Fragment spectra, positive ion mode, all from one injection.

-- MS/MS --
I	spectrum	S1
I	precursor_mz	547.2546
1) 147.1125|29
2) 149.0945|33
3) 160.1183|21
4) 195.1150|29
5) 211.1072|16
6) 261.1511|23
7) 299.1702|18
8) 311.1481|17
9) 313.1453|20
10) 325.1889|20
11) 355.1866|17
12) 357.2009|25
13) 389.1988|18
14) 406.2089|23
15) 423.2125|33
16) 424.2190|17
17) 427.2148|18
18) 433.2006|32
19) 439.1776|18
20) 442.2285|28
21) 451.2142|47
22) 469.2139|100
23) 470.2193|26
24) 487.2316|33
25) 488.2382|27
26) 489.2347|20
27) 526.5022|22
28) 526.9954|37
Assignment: Tentative composition C29H39O10+. A better scan would help confirm this. Some main peaks are unassigned, so the spectrum may be mixed. RT = 222 s

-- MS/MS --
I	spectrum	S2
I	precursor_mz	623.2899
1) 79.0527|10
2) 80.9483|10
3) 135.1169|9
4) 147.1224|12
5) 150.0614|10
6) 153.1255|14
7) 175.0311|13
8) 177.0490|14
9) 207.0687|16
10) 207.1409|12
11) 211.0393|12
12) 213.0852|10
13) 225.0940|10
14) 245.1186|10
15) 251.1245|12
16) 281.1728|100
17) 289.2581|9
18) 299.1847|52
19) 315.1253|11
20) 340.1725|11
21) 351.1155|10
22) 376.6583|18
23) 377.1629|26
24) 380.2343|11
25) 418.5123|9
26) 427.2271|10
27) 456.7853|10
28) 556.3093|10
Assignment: Mass differences fit C12H20O10 to 299.1847. Low-mass fragments fit 135.1169 C10H15+. No confident formula. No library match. RT = 215 s

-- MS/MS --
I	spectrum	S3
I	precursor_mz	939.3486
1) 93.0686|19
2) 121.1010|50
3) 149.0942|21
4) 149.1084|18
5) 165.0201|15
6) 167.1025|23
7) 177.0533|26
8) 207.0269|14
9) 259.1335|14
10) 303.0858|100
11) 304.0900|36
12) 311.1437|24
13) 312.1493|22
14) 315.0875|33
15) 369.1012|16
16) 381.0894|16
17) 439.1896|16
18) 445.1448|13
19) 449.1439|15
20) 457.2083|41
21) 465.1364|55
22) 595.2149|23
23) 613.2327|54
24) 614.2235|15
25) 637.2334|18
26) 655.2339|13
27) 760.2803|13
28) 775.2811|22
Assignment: Likely formula C44H58O22 ([M+H]+, ion C44H59O22+). A better scan would help confirm this. RT = 212 s.
Fragment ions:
- 93.0686 C7H9+
- 121.1010 C9H13+
- 177.0533 C10H9O3+
- 207.0269 C10H7O5+
- 303.0858 C16H15O6+
- 311.1437 C23H19O+
- 312.1493 C23H20O+•
- 369.1012 C13H21O12+
- 439.1896 C29H27O4+
- 449.1439 C22H25O10+
- 465.1364 C22H25O11+
- 595.2149 C32H35O11+
- 613.2327 C25H41O17+
- 637.2334 C27H41O17+
- 655.2339 C34H39O13+

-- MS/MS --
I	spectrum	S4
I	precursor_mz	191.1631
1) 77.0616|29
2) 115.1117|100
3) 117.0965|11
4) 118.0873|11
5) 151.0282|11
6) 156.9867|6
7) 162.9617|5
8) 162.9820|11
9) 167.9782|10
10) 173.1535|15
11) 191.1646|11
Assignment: Likely formula C10H22O3 ([M+H]+, ion C10H23O3+). Likely class: Organooxygen compounds. A better scan would help confirm this. RT = 230 s.
Fragment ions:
- 115.1117 C7H15O+ loss of C3H8O2
- 173.1535 C10H21O2+ loss of H2O
- 191.1646 precursor
Ranked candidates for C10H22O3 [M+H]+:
- 1-(1-butoxypropan-2-yloxy)propan-2-ol, CCCCOCC(C)OCC(C)O 0.27
- other 0.73

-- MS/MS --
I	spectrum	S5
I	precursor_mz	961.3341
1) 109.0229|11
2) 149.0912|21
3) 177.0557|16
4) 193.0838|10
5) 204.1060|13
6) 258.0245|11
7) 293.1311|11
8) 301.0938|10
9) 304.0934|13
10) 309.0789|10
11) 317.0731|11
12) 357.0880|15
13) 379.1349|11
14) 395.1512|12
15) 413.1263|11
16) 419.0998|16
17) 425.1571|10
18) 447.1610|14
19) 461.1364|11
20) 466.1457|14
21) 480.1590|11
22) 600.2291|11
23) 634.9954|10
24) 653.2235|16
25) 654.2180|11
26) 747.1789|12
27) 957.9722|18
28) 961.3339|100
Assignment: Tentative composition C44H58NaO22+. This ion alone may not settle the call. RT = 212 s.
Fragment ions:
- 193.0838 C9H14NaO3+
- 293.1311 C23H17+
- 304.0934 C16H16O6+•
- 379.1349 C17H24NaO8+
- 466.1457 C22H26O11+•
- 600.2291 C33H37NaO9+•

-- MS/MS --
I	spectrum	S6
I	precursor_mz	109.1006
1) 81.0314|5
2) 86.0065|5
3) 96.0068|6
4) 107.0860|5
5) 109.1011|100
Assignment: Tentative composition C8H13+. May be an in-source fragment. RT = 219 s

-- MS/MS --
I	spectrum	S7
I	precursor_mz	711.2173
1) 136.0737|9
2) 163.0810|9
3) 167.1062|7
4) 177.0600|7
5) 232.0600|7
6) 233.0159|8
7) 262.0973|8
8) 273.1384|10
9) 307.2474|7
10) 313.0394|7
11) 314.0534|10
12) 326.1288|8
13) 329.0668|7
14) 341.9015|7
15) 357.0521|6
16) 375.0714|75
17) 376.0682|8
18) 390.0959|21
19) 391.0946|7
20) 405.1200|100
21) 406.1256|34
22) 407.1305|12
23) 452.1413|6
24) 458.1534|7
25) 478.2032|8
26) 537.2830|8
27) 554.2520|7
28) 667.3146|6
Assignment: Formula candidates: C26H39N4O19+ (score 0.11, explains 96%). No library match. RT = 222 s

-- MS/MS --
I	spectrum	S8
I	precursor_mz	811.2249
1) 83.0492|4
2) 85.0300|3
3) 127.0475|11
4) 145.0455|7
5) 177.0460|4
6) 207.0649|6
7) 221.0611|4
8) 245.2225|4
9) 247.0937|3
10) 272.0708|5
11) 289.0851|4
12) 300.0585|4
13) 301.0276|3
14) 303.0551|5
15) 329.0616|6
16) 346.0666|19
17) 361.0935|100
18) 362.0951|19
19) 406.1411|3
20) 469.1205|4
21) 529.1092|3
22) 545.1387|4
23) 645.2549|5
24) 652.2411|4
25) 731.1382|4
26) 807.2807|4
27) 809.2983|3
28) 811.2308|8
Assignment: Tentative composition C36H43O21+. A better scan would help confirm this. RT = 231 s

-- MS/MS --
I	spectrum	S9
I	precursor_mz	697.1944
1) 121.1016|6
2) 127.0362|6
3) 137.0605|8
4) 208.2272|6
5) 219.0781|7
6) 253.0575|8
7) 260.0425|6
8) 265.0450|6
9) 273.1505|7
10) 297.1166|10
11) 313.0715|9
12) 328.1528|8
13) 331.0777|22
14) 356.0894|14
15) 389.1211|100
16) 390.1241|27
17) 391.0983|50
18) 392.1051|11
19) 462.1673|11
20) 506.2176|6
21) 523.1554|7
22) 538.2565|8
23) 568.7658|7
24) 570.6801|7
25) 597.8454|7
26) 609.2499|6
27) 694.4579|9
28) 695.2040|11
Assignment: Tentative composition C29H38NaO18+. RT = 229 s.
Fragment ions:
- 121.1016 C9H13+
- 127.0362 C4H8NaO3+
- 219.0781 C14H12NaO+
- 265.0450 C14H10NaO4+
- 297.1166 C11H21O9+
- 313.0715 C8H18NaO11+
- 331.0777 C15H16NaO7+
- 391.0983 C17H20NaO9+
- 392.1051 C17H21NaO9+•

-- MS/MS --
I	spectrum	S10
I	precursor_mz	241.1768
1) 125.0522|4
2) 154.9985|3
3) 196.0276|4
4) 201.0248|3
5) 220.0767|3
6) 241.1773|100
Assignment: The ion is C12H26NaO3+. This ion alone may not settle the call. RT = 219 s

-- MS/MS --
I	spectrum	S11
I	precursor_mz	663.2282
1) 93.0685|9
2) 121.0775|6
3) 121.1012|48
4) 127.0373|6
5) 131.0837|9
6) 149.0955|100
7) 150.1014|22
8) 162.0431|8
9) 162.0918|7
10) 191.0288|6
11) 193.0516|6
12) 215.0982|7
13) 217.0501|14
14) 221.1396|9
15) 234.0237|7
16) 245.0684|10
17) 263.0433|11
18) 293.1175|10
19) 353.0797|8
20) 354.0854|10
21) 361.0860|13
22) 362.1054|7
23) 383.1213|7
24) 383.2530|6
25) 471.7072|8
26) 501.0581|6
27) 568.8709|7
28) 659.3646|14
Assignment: Low-mass fragments fit 121.1012 C9H13+. No confident formula. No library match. RT = 224 s

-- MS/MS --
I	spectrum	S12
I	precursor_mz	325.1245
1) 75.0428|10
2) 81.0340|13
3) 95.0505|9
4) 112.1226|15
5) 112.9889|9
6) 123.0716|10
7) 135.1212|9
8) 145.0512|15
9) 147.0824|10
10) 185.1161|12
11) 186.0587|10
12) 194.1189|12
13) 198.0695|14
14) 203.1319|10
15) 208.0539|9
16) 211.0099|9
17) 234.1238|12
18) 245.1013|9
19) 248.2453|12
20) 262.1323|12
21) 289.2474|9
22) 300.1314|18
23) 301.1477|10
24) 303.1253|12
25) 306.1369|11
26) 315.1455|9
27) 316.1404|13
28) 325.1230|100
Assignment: Low-mass fragments fit 81.0340 C5H5O+, 75.0428 C3H7O2+. No confident formula. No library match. RT = 215 s

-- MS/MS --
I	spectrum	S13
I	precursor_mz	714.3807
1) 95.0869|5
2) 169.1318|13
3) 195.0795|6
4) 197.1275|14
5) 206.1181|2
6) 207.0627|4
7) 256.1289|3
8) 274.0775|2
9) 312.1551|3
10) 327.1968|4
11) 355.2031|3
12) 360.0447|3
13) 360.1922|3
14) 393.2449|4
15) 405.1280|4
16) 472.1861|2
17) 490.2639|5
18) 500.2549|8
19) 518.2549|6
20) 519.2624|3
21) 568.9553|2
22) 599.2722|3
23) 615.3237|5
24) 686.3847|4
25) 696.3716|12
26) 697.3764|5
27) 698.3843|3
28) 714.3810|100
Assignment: Likely formula C35H51N7O9 ([M+H]+, ion C35H52N7O9+). Likely class: Carboxylic acids and derivatives. A better scan would help confirm this. RT = 217 s.
Fragment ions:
- 195.0795 C14H11O+
- 197.1275 C10H17N2O2+
- 274.0775 C8H12N5O6+
- 327.1968 C10H27N6O6+
- 355.2031 C26H27O+
- 405.1280 C19H21N2O8+
- 490.2639 C24H36N5O6+
- 686.3847 C34H52N7O8+ loss of CO
- 696.3716 C35H50N7O8+ loss of H2O
- 714.3810 precursor
Ranked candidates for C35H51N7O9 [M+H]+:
- CC(C)C1NC(=O)C2CCCN2C(=O)C(C(C)C)NC(=O)C2CCCN2C(=O)C(C(C)O)NC(=O)CNC(=O)C(Cc2ccc(O)cc2)NC1=O (in silico) 0.19
- other 0.81

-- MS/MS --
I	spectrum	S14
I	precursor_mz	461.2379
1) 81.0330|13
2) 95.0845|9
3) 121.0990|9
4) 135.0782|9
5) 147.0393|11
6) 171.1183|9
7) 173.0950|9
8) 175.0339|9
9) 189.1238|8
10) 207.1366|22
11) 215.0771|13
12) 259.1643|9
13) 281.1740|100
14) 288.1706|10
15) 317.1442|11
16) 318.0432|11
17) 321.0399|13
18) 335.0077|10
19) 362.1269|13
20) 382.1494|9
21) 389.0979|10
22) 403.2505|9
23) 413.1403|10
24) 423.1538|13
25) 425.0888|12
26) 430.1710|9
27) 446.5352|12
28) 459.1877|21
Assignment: Mass differences fit C6H12O6 to 281.1740. Low-mass fragments fit 95.0845 C7H11+. No confident formula. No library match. RT = 227 s

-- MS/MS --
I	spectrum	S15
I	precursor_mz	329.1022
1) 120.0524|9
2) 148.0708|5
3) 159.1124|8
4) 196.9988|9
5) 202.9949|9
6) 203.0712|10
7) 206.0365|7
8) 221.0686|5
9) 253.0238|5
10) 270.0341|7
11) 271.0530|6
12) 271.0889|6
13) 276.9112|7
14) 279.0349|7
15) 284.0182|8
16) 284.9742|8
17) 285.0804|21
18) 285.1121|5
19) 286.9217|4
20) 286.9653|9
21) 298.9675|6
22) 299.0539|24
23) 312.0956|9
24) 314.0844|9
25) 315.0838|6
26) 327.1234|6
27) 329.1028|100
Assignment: The ion is C18H17O6+. A better scan would help confirm this. RT = 224 s

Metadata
Source: Citrus sinensis
Instrument: maXis 4G
Extract: ethanol (100%)
Material: leaf
Dataset: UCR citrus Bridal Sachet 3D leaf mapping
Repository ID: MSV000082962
